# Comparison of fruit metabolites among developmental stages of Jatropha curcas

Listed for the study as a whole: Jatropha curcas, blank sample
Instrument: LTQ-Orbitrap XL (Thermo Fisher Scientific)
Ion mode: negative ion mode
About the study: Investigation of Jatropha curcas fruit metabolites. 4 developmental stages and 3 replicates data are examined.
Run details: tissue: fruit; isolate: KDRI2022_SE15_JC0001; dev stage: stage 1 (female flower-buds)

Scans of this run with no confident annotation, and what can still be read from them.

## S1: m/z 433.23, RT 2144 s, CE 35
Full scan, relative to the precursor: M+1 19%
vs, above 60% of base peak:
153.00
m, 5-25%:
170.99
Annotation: Tentatively the lipid LPA 18:2 (C21H39O7P, [M-H]-). A better scan would help confirm this. (p = 0.67)

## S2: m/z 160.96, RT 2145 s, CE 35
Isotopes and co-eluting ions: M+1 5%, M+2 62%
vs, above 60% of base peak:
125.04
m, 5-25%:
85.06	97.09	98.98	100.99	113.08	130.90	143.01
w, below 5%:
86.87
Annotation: Ion formula probably C6H3Cl2O-. A better scan would help confirm this.

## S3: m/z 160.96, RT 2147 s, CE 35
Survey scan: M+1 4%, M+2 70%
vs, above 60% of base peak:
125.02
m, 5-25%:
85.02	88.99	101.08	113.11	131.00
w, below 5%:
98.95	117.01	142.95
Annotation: Ion formula probably C6H3Cl2O-. A better scan would help confirm this.

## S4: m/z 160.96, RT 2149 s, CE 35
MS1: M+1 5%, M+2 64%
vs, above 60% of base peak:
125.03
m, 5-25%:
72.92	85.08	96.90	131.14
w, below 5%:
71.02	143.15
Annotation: Ion formula probably C6H3Cl2O-. A better scan would help confirm this.

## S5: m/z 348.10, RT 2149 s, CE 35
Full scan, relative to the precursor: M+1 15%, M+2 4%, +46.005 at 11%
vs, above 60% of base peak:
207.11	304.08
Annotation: [M-H]- of C16H19N3O4S; a weak lead is Ampicillin, CC1(C)SC2C(NC(=O)C(N)c3ccccc3)C(=O)N2C1C(=O)O or something close to it. A better scan would help confirm this. (p = 0.56).
Ranked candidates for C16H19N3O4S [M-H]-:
0.56 Ampicillin, CC1(C)SC2C(NC(=O)C(N)c3ccccc3)C(=O)N2C1C(=O)O
0.06 CC1(C)SC2CN(NC(=O)Cc3ccccc3)C(=O)N2C1C(=O)O
0.06 Penicillin T, CC1(C)SC2C(NC(=O)Cc3ccc(N)cc3)C(=O)N2C1C(=O)O
0.04 cephradine, CC1=C(C(=O)O)N2C(=O)C(NC(=O)C(N)C3=CCC=CC3)C2SC1
0.28 none of these

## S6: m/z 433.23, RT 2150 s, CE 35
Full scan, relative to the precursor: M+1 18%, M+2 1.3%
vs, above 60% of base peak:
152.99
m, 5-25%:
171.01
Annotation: Ion formula probably C21H38O7P-.

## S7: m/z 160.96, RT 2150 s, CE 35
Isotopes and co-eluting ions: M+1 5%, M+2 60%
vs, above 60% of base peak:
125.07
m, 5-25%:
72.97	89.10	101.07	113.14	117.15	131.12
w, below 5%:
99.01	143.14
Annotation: Ion formula probably C6H3Cl2O-. A better scan would help confirm this.

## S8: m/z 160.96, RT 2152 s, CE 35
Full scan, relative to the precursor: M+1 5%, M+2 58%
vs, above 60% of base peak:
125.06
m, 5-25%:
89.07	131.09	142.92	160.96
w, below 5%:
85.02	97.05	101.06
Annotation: Ion formula probably C6H3Cl2O-. A better scan would help confirm this.
